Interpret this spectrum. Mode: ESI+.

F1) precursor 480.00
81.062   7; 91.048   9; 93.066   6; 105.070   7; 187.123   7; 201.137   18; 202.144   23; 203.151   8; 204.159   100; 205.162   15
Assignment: Likely inorganic or metal-containing ion. This scan alone may not settle the call. Estimated probability 0.78. Eluted at 8.9 min.

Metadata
Organism listed for the study: Water
Run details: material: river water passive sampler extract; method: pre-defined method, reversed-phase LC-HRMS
